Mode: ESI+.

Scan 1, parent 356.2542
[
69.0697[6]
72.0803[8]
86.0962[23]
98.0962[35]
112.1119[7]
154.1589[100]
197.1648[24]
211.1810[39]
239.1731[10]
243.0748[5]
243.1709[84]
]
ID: Likely formula C18H33N3O4 ([M+H]+, ion C18H34N3O4+). Likely class: Carboxylic acids and derivatives. It comes off at 312 s.
Peaks:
- 69.0697 C5H9+
- 72.0803 C4H10N+
- 86.0962 C5H12N+
- 98.0962 C6H12N+
- 112.1119 C7H14N+
- 154.1589 C10H20N+
- 197.1648 C11H21N2O+
- 211.1810 C12H23N2O+
- 243.1709 C12H23N2O3+

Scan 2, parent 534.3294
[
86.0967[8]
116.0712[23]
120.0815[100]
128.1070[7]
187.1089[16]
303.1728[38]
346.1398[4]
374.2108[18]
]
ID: Small ions: 128.1070 C7H14NO+, 86.0967 C5H12N+. It comes off at 350 s.

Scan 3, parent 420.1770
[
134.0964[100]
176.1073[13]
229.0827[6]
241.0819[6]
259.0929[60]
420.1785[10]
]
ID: Candidate ion formulas, none certain: C20H26N3O7+ (82% of fragment height). If right, neutral C20H25N3O7, [M+H]+. Under C20H26N3O7+: fragments: 259.0929 C10H15N2O6+, 241.0819 C10H13N2O5+, 229.0827 C9H13N2O5+, 176.1073 C11H14NO+, 134.0964 C9H12N+. It comes off at 335 s.

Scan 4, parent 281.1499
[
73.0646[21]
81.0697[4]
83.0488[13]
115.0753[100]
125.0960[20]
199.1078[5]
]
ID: Ion formula probably C14H21N2O4+. It comes off at 431 s.
Peaks:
- 73.0646 C4H9O+
- 81.0697 C6H9+
- 83.0488 C5H7O+
- 115.0753 C6H11O2+
- 125.0960 C8H13O+
- 199.1078 C9H15N2O3+ (C5H6O lost)
Chance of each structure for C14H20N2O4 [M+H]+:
- COC1(c2noc(C3CCCCC3=O)n2)CCOCC1: 10%
- not listed: 90%

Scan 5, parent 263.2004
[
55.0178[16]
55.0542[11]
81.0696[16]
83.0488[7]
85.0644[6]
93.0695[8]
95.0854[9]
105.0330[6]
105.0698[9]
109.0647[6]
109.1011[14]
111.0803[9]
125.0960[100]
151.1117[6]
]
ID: Likely formula C17H26O2 ([M+H]+, ion C17H27O2+). It comes off at 409 s.
Peaks:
- 55.0178 C3H3O+
- 55.0542 C4H7+
- 81.0696 C6H9+
- 83.0488 C5H7O+
- 85.0644 C5H9O+
- 93.0695 C7H9+
- 95.0854 C7H11+
- 105.0330 C7H5O+
- 105.0698 C8H9+
- 109.0647 C7H9O+
- 109.1011 C8H13+
- 111.0803 C7H11O+
- 125.0960 C8H13O+
- 151.1117 C10H15O+

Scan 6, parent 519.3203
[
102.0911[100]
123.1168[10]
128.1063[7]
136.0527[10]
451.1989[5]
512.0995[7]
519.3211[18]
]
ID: Small ions: 123.1168 C9H15+, 102.0911 C5H12NO+. Candidate ion formulas, none certain: C25H48N2O7P+ (68% of fragment height). It comes off at 485 s.

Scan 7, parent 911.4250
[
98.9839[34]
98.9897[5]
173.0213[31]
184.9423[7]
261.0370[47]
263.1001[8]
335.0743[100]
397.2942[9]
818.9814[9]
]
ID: Ion formula probably C38H72O22P+. It comes off at 509 s.
Peaks:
- 98.9839 H4O4P+
- 173.0213 C3H10O6P+
- 261.0370 C6H14O9P+
- 335.0743 C9H20O11P+
- 397.2942 C23H41O5+
Chance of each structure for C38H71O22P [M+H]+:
- LPIM2(17:0/0:0), CCCCCCCCCCCCCCCCC(=O)OCC(O)COP(=O)(O)OC1C(OC2OC(CO)C(O)C(O)C2O)C(O)C(O)C(O)C1OC1OC(CO)C(O)C(O)C1O: 44%
- not listed: 56%

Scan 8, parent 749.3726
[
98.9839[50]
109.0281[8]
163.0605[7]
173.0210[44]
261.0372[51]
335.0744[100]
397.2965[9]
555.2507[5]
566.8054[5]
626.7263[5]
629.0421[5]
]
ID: Likely LPIM1(17:0/0:0), CCCCCCCCCCCCCCCCC(=O)OCC(O)COP(=O)(O)OC1C(O)C(O)C(O)C(O)C1OC1OC(CO)C(O)C(O)C1O or a close isomer (C32H61O17P, [M+H]+). It comes off at 506 s.
Peaks:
- 98.9839 H4O4P+
- 109.0281 C6H5O2+
- 163.0605 C6H11O5+
- 173.0210 C3H10O6P+
- 261.0372 C6H14O9P+
- 335.0744 C9H20O11P+
Chance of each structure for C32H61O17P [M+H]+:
- LPIM1(17:0/0:0), CCCCCCCCCCCCCCCCC(=O)OCC(O)COP(=O)(O)OC1C(O)C(O)C(O)C(O)C1OC1OC(CO)C(O)C(O)C1O: 73%
- not listed: 27%

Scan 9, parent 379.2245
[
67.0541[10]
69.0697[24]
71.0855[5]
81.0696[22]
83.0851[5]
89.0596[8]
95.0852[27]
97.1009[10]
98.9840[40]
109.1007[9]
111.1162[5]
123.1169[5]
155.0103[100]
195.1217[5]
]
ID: Candidate ion formulas, none certain: C18H36O6P+ (89% of fragment height); C23H32NaO3+ (86% of fragment height). If right, neutral C18H35O6P, [M+H]+. Under C18H36O6P+: fragments: 155.0103 C3H8O5P+, 123.1169 C9H15+, 111.1162 C8H15+, 109.1007 C8H13+, 98.9840 H4O4P+, 97.1009 C7H13+, 95.0852 C7H11+, 89.0596 C4H9O2+, 83.0851 C6H11+, 81.0696 C6H9+, 71.0855 C5H11+, 69.0697 C5H9+, 67.0541 C5H7+. It comes off at 521 s.

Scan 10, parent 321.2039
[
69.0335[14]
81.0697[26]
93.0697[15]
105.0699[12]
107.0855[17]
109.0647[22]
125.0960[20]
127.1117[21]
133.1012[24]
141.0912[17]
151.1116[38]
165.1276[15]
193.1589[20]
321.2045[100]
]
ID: Small ions: 165.1276 C11H17O+, 151.1116 C10H15O+, 141.0912 C8H13O2+, 127.1117 C8H15O+, 125.0960 C8H13O+, 109.0647 C7H9O+, 107.0855 C8H11+, 105.0699 C8H9+, 93.0697 C7H9+, 81.0697 C6H9+, 69.0335 C4H5O+. Candidate ion formulas, none certain: C17H30NaO4+ (100% of fragment height). It comes off at 409 s.

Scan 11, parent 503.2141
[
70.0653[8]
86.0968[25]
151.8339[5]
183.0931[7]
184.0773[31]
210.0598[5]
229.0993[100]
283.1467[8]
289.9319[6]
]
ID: Small ions: 86.0968 C5H12N+, 70.0653 C4H8N+. Possible markers: 86.0968 (leucine or isoleucine immonium). It comes off at 299 s.

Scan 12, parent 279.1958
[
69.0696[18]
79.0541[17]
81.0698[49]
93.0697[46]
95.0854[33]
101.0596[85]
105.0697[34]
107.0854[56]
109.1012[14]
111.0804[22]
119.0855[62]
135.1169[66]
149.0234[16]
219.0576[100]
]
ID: Composition C17H27O3+; not identified further. It comes off at 434 s.
Peaks:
- 69.0696 C5H9+
- 79.0541 C6H7+
- 81.0698 C6H9+
- 93.0697 C7H9+
- 95.0854 C7H11+
- 101.0596 C5H9O2+
- 105.0697 C8H9+
- 107.0854 C8H11+
- 109.1012 C8H13+
- 111.0804 C7H11O+
- 119.0855 C9H11+
- 135.1169 C10H15+

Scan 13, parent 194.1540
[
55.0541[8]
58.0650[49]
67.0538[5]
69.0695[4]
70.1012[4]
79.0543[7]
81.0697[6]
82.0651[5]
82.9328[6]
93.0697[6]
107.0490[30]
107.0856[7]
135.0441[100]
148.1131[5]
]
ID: Ion formula probably C12H20NO+. It comes off at 373 s.

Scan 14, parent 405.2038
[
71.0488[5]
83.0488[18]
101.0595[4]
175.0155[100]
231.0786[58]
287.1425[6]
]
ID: Small ions: 83.0488 C5H7O+, 71.0488 C4H7O+. Candidate ion formulas, none certain: C24H30NaO4+ (100% of fragment height). It comes off at 420 s.

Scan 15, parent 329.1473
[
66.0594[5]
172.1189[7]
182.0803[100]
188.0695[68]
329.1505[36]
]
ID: Likely formula C16H22N2O4 ([M+Na]+, ion C16H22N2NaO4+). Likely class: Carboxylic acids and derivatives. This scan alone may not settle the call. It comes off at 306 s.
Peaks:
- 182.0803 C9H12NO3+
- 188.0695 C11H10NO2+
- 329.1505 C16H22N2NaO4+ (precursor)
Chance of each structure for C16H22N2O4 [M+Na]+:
- Acetyl-valyl-phenylalanine, CC(=O)NC(C(=O)NC(Cc1ccccc1)C(=O)O)C(C)C: 25%
- not listed: 75%

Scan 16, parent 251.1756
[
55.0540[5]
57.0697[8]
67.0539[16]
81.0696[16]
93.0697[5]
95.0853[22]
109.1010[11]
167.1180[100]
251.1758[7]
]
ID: Likely formula C14H22N2O2 ([M+H]+, ion C14H23N2O2+). It comes off at 345 s.
Peaks:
- 55.0540 C4H7+
- 57.0697 C4H9+
- 67.0539 C5H7+
- 81.0696 C6H9+
- 93.0697 C7H9+
- 95.0853 C7H11+
- 109.1010 C8H13+
- 167.1180 C9H15N2O+ (C5H8O lost)
- 251.1758 C14H23N2O2+ (precursor)

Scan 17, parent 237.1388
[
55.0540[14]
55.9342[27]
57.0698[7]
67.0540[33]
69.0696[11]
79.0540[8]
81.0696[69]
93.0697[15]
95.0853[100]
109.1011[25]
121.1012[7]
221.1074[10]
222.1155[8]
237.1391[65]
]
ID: Ion formula probably C16H17N2+. It comes off at 410 s.
Peaks:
- 55.0540 C4H7+
- 57.0698 C4H9+
- 67.0540 C5H7+
- 69.0696 C5H9+
- 79.0540 C6H7+
- 81.0696 C6H9+
- 93.0697 C7H9+
- 95.0853 C7H11+
- 109.1011 C8H13+
- 121.1012 C9H13+
- 221.1074 C15H13N2+ (CH4 lost)
- 237.1391 C16H17N2+ (precursor)

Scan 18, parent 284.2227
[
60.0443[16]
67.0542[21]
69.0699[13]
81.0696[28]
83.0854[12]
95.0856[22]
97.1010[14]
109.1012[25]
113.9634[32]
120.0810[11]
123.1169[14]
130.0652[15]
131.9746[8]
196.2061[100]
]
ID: Likely formula C16H29NO3 ([M+H]+, ion C16H30NO3+). Likely class: Carboxylic acids and derivatives. It comes off at 428 s.
Peaks:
- 60.0443 C2H6NO+
- 67.0542 C5H7+
- 69.0699 C5H9+
- 81.0696 C6H9+
- 83.0854 C6H11+
- 95.0856 C7H11+
- 97.1010 C7H13+
- 109.1012 C8H13+
- 120.0810 C8H10N+
- 123.1169 C9H15+
- 130.0652 C9H8N+
- 196.2061 C13H26N+ (C3H4O3 lost)
Chance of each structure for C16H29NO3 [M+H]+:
- CCCCC=CCCCCCCC(NC(C)=O)C(=O)O (in silico): 14%
- not listed: 86%

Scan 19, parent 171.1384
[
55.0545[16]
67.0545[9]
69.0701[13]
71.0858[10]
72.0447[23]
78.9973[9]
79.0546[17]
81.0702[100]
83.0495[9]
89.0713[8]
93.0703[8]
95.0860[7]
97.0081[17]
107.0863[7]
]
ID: Likely formula C10H18O2 ([M+H]+, ion C10H19O2+). It comes off at 315 s.
Peaks:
- 55.0545 C4H7+
- 67.0545 C5H7+
- 69.0701 C5H9+
- 71.0858 C5H11+
- 79.0546 C6H7+ (C4H12O2 lost)
- 81.0702 C6H9+ (C4H10O2 lost)
- 83.0495 C5H7O+ (C5H12O lost)
- 93.0703 C7H9+ (C3H10O2 lost)
- 95.0860 C7H11+ (C3H8O2 lost)
- 107.0863 C8H11+ (C2H8O2 lost)

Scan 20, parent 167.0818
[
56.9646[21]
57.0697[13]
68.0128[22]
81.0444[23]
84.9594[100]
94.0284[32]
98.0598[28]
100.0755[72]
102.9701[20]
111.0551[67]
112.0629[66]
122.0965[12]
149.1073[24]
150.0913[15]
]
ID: Likely formula C8H10N2O2 ([M+H]+, ion C8H11N2O2+). It comes off at 331 s.
Peaks:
- 57.0697 C4H9+
- 68.0128 C3H2NO+ (C5H9NO lost)
- 81.0444 C4H5N2+ (C4H6O2 lost)
- 94.0284 C5H4NO+ (C3H7NO lost)
- 98.0598 C5H8NO+ (C3H3NO lost)
- 100.0755 C5H10NO+ (C3HNO lost)
- 111.0551 C5H7N2O+ (C3H4O lost)

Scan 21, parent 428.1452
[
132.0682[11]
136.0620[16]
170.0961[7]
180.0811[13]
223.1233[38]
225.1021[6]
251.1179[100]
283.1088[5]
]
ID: Small ions: 170.0961 C12H12N+, 136.0620 C5H6N5+. Possible markers: 136.0620 (protonated adenine). Candidate ion formulas, none certain: C13H26N5O9S+ (91% of fragment height). It comes off at 304 s.

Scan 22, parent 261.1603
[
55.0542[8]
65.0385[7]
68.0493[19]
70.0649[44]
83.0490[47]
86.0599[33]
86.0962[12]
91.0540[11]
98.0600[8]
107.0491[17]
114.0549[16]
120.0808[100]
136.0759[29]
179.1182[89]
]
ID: Ion formula probably C15H21N2O2+. It comes off at 317 s.
Peaks:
- 55.0542 C4H7+
- 65.0385 C5H5+
- 68.0493 C4H6N+
- 70.0649 C4H8N+
- 83.0490 C5H7O+
- 86.0599 C4H8NO+
- 86.0962 C5H12N+
- 91.0540 C7H7+
- 98.0600 C5H8NO+
- 107.0491 C7H7O+
- 114.0549 C5H8NO2+
- 120.0808 C8H10N+
- 136.0759 C8H10NO+
- 179.1182 C10H15N2O+ (C5H6O lost)

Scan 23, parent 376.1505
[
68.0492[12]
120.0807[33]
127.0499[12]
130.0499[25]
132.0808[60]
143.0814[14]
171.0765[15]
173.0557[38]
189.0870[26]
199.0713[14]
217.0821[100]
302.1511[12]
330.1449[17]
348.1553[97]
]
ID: Likely formula C18H21N3O6 ([M+H]+, ion C18H22N3O6+). This scan alone may not settle the call. It comes off at 322 s.
Peaks:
- 68.0492 C4H6N+
- 120.0807 C8H10N+
- 127.0499 C5H7N2O2+
- 130.0499 C5H8NO3+
- 132.0808 C9H10N+
- 143.0814 C6H11N2O2+
- 171.0765 C7H11N2O3+
- 173.0557 C6H9N2O4+
- 189.0870 C7H13N2O4+
- 199.0713 C8H11N2O4+
- 217.0821 C8H13N2O5+
- 330.1449 C17H20N3O4+ (CH2O2 lost)
- 348.1553 C17H22N3O5+ (CO lost)

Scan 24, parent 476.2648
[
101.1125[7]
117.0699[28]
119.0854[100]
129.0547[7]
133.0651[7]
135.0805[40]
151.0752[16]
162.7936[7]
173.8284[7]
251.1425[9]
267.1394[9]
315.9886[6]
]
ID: Candidate ion formulas, none certain: C26H38NO7+ (72% of fragment height). Under C26H38NO7+: assigned ions: 251.1425 C18H19O+, 151.0752 C9H11O2+, 135.0805 C9H11O+, 133.0651 C9H9O+, 129.0547 C6H9O3+, 119.0854 C9H11+, 117.0699 C9H9+. It comes off at 452 s.

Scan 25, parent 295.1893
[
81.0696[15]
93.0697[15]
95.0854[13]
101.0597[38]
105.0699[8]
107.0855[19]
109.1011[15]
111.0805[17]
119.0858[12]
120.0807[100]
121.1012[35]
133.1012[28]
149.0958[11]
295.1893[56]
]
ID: Small ions: 149.0958 C10H13O+, 133.1012 C10H13+, 121.1012 C9H13+, 120.0807 C8H10N+, 119.0858 C9H11+, 111.0805 C7H11O+, 109.1011 C8H13+, 107.0855 C8H11+, 105.0699 C8H9+, 101.0597 C5H9O2+, 95.0854 C7H11+, 93.0697 C7H9+, 81.0696 C6H9+. Possible markers: 120.0807 (phenylalanine immonium). It comes off at 364 s.

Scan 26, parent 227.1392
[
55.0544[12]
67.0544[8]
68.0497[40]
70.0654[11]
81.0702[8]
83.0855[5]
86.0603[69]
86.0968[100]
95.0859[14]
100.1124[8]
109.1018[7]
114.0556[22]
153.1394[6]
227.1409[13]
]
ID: Tentatively cyclo(L-Leu-L-4-Hyp), CC(C)CC1NC(=O)C2CC(O)CN2C1=O or a related isomer (C11H18N2O3, [M+H]+). Likely class: Carboxylic acids and derivatives. It comes off at 425 s.
Peaks:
- 55.0544 C4H7+
- 67.0544 C5H7+
- 68.0497 C4H6N+
- 70.0654 C4H8N+
- 81.0702 C6H9+
- 83.0855 C6H11+
- 86.0603 C4H8NO+
- 86.0968 C5H12N+
- 95.0859 C7H11+
- 100.1124 C6H14N+
- 109.1018 C8H13+
- 114.0556 C5H8NO2+
- 153.1394 C9H17N2+ (C2H2O3 lost)
- 227.1409 C11H19N2O3+ (precursor)
Chance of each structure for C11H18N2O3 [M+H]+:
- cyclo(L-Leu-L-4-Hyp), CC(C)CC1NC(=O)C2CC(O)CN2C1=O: 42%
- CC(C)CC1NC(=O)C2C(O)CCN2C1=O: 26%
- CCC(C)C1NC(=O)C2C(O)CCN2C1=O: 5%
- CCC(C)C1NC(=O)C2CCC(O)N2C1=O: 4%
- CC(C)CC1N=C(O)C2CCC(O)N2C1=O: 3%
- not listed: 20%

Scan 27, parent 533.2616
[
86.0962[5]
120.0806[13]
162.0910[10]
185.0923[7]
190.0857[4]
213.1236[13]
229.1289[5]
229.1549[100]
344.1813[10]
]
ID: Small ions: 120.0806 C8H10N+, 86.0962 C5H12N+. Candidate ion formulas, none certain: C26H37N4O8+ (86% of fragment height). It comes off at 335 s.

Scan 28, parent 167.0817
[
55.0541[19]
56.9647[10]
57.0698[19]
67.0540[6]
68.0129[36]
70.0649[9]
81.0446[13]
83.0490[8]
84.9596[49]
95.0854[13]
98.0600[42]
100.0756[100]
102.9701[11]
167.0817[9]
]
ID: Ion formula probably C8H11N2O2+. It comes off at 302 s.
Peaks:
- 55.0541 C4H7+
- 57.0698 C4H9+
- 67.0540 C5H7+
- 68.0129 C3H2NO+ (C5H9NO lost)
- 70.0649 C4H8N+ (C4H3NO2 lost)
- 81.0446 C4H5N2+ (C4H6O2 lost)
- 83.0490 C5H7O+ (C3H4N2O lost)
- 95.0854 C7H11+ (CN2O2 lost)
- 98.0600 C5H8NO+ (C3H3NO lost)
- 100.0756 C5H10NO+ (C3HNO lost)
- 167.0817 C8H11N2O2+ (precursor)

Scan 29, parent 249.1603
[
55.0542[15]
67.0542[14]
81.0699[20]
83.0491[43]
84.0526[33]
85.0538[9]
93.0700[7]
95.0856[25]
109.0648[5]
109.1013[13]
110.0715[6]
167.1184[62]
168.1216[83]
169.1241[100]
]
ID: Ion formula probably C14H21N2O2+. This scan alone may not settle the call. Some main peaks are unassigned, so the spectrum may be mixed. It comes off at 331 s.

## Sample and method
Organism: Amycolatopsis japonicum
MS platform: Orbitrap ID-X
Preparation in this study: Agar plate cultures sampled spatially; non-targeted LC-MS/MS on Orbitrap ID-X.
Study design: Spatial metabolomics of Amycolatopsis japonicum on agar plates interacting with different soil bacterial strains. The design compares a strain with a deletion of the EDDS biosynthesis gene with a strain of Sp44 as interaction partners, sampled at several positions on the plate.
Sample metadata: setting: agar plate
Dataset: Spatial Metabolomics of Amycolatopsis japonicum and different soil strain interactions
Tags: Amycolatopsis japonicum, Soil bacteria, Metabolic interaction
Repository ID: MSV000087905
